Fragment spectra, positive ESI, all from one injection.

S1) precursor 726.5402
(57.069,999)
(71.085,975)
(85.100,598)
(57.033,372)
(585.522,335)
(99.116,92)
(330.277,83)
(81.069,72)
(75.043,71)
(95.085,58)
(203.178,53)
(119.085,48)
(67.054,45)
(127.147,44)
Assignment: A weak lead: PE O-36:4, C41H76NO7P, [M+H]+. RT = 863 s.
Annotated peaks: m/z 57.033 C3H5O+; m/z 57.069 C4H9+; m/z 67.054 C5H7+; m/z 71.085 C5H11+; m/z 75.043 C3H7O2+; m/z 81.069 C6H9+; m/z 85.100 C6H13+; m/z 95.085 C7H11+; m/z 99.116 C7H15+; m/z 119.085 C9H11+; m/z 127.147 C9H19+; m/z 203.178 C15H23+; m/z 330.277 C22H36NO+

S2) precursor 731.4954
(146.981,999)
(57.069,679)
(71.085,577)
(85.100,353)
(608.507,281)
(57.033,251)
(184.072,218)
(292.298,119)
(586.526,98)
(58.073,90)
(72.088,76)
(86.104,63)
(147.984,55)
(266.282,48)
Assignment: Ion formula probably C41H73NaO7P+. This ion alone may not settle the call. RT = 863 s.
Annotated peaks: m/z 57.033 C3H5O+; m/z 57.069 C4H9+; m/z 71.085 C5H11+; m/z 85.100 C6H13+; m/z 146.981 C2H5NaO4P+; m/z 184.072 C9H12O4+•; m/z 608.507 C39H69NaO3+•

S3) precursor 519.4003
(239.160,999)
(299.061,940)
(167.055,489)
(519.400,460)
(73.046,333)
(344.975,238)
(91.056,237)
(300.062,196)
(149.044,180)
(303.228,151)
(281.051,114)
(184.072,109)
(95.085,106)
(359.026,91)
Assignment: Small ions: 95.085 C7H11+. RT = 864 s

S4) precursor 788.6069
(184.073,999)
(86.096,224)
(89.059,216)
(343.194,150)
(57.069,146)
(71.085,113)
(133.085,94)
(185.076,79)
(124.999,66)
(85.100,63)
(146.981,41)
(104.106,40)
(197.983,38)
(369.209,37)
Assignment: Small ions: 133.085 C6H13O3+, 89.059 C4H9O2+, 86.096 C5H12N+, 85.100 C6H13+, 71.085 C5H11+, 57.069 C4H9+. RT = 864 s

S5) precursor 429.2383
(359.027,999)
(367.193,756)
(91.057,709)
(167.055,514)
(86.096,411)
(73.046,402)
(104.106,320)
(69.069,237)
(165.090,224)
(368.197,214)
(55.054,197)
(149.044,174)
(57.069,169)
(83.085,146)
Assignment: Likely siloxane background ion. A better scan would help confirm this. RT = 865 s

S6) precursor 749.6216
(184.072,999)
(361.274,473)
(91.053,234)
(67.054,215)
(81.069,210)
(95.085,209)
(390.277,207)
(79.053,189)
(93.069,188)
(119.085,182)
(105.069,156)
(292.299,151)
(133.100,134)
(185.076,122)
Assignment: Probably PC O-34:0, C42H86NO7P, as [M+H]+. What was isolated is the M+1 isotope of that ion. RT = 866 s

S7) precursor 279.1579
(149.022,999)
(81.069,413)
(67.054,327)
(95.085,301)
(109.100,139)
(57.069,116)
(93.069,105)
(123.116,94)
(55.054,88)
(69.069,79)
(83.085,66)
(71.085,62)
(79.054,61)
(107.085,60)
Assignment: Likely formula C16H22O4 ([M+H]+, ion C16H23O4+). RT = 866 s.
Ranked candidates for C16H22O4 [M+H]+: Dibutyl phthalate, CCCCOC(=O)c1ccccc1C(=O)OCCCC, p=30%; Diisobutyl phthalate, CC(C)COC(=O)c1ccccc1C(=O)OCC(C)C, p=6%; something else, p=64%
Annotated peaks: m/z 55.054 C4H7+; m/z 57.069 C4H9+; m/z 67.054 C5H7+; m/z 69.069 C5H9+; m/z 71.085 C5H11+; m/z 79.054 C6H7+; m/z 81.069 C6H9+; m/z 83.085 C6H11+; m/z 93.069 C7H9+; m/z 95.085 C7H11+; m/z 107.085 C8H11+; m/z 109.100 C8H13+; m/z 123.116 C9H15+; m/z 149.022 C8H5O3+

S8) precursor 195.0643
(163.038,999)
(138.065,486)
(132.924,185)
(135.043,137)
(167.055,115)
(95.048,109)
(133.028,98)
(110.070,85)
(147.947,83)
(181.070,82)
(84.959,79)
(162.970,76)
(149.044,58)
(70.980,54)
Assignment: Likely formula C10H10O4 ([M+H]+, ion C10H11O4+). A better scan would help confirm this. RT = 866 s.
Ranked candidates for C10H10O4 [M+H]+: Dimethyl phthalate, COC(=O)c1ccccc1C(=O)OC, p=25%; something else, p=75%
Annotated peaks: m/z 95.048 C6H7O+; m/z 133.028 C8H5O2+; m/z 135.043 C8H7O2+; m/z 163.038 C9H7O3+

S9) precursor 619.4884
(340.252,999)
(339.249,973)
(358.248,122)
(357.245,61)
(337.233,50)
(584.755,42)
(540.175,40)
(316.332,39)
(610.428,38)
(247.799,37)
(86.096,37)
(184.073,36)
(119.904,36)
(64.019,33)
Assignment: Ion formula probably C36H68NaO6+. A better scan would help confirm this. RT = 867 s

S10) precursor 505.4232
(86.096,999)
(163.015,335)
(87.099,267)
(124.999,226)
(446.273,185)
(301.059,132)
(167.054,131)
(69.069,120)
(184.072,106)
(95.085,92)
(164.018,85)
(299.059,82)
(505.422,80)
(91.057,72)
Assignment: Small ions: 95.085 C7H11+, 86.096 C5H12N+, 69.069 C5H9+. RT = 868 s

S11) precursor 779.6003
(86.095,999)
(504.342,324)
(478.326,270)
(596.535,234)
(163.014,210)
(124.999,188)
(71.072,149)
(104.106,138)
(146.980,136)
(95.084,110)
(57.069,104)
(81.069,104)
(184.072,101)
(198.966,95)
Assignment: Probably SM 38:2;O2, C43H85N2O6P, as [M+Na]+. This ion alone may not settle the call. RT = 869 s.
Annotated peaks: m/z 57.069 C4H9+; m/z 81.069 C6H9+; m/z 86.095 C5H12N+; m/z 95.084 C7H11+; m/z 104.106 C5H14NO+; m/z 146.980 C2H5NaO4P+; m/z 478.326 C24H49NO6P+; m/z 504.342 C26H51NO6P+

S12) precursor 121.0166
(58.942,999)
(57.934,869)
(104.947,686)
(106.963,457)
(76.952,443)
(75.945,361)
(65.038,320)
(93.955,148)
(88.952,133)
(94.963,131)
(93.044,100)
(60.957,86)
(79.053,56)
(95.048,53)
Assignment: Likely inorganic or metal-containing ion. RT = 869 s

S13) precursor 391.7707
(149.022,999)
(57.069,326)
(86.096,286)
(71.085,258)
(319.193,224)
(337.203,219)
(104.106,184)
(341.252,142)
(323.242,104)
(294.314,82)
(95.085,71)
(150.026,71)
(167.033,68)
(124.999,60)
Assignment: Small ions: 104.106 C5H14NO+, 95.085 C7H11+, 86.096 C5H12N+, 71.085 C5H11+, 57.069 C4H9+. RT = 870 s

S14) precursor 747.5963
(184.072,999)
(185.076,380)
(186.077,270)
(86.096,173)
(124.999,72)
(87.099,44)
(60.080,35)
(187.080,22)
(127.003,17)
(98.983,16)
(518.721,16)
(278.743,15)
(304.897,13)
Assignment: Small ions: 86.096 C5H12N+. Candidate ion formulas, none certain: C41H84N2O7P+ (score 0.27, explains 79%). RT = 870 s

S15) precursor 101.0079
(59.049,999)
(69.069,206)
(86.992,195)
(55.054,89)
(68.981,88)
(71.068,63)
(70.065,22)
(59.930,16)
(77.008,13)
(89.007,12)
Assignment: Reads as magnesium adduct ion (MgC2H5O3+). A better scan would help confirm this. RT = 870 s

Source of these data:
Species: Homo sapiens
Instrument: Orbitrap Fusion Lumos
Study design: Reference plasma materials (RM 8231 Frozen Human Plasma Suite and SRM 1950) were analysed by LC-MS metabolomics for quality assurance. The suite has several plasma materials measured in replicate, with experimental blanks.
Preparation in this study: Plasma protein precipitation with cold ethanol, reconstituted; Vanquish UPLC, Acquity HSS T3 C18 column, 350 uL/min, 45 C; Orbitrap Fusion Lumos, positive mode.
Material: plasma (NIST RM 8231 suite)
Method: C18 HSS T3, positive mode
Extract: cold ethanol protein precipitation
Group: suite 1 material A
Dataset: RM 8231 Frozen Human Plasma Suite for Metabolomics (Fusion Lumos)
